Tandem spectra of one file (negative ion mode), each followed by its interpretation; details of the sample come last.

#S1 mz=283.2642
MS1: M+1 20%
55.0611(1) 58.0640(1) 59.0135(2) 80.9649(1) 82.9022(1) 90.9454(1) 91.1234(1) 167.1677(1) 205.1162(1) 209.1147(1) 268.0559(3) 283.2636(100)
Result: Ion C18H35O2-, likely [M-H]- of C18H36O2; structure open. Eluted at 15.0 min. CE 35.

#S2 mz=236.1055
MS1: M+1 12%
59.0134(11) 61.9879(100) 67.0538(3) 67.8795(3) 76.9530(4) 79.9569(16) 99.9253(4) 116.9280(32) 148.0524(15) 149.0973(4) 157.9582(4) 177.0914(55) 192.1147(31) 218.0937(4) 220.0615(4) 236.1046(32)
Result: Neutral losses: CO2 to 192.1147. Low-mass fragments fit 59.0134 C2H3O2-. No confident formula. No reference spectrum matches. Eluted at 15.0 min. CE 35.

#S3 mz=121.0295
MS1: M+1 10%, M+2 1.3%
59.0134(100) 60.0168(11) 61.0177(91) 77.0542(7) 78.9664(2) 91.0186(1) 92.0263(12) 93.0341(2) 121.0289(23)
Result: Ion C7H5O2-, likely [M-H]- of C7H6O2; structure open. Eluted at 15.0 min. CE 35.

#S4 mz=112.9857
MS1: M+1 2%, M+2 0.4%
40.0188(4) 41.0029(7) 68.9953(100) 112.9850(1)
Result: Tentatively Trifluoroacetic acid, O=C(O)C(F)(F)F or a related isomer (C2HF3O2, [M-H]-). Likely class: Carboxylic acids and derivatives. Confidence 0.52. Eluted at 15.0 min. CE 35.
Peak assignments: 68.9953 CF3- (loss of CO2); 112.9850 C2F3O2- precursor
Structure candidates for C2HF3O2 [M-H]-, most likely first: Trifluoroacetic acid, O=C(O)C(F)(F)F (49%); other (51%)

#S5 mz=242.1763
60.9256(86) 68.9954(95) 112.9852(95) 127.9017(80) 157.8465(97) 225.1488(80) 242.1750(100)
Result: Composition C13H24NO3-; not identified further. A better scan would help confirm this. Much of the strong signal is not assigned to this ion. Eluted at 15.0 min. CE 35.

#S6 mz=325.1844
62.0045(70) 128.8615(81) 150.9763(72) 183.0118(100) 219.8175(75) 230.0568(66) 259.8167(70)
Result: Composition C18H29O3S-; not identified further. A better scan would help confirm this. Much of the strong signal is not assigned to this ion. Eluted at 15.0 min. CE 35.

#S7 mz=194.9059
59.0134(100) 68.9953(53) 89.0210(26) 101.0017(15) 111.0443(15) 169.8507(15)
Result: No confident formula. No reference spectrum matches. Eluted at 15.0 min. CE 35.

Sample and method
Organism or sample type: Homo sapiens
MS platform: Thermo Orbitrap Fusion Lumos Tribrid
Study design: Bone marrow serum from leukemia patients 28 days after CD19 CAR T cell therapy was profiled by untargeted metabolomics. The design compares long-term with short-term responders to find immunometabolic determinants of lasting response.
Run details: material: bone marrow serum; treatment: CD19 CAR T cell therapy; method: HILIC negative; time: day 28 after CAR T infusion; clinical group: leukemia, short-term responder to CD19 CAR T therapy
Title: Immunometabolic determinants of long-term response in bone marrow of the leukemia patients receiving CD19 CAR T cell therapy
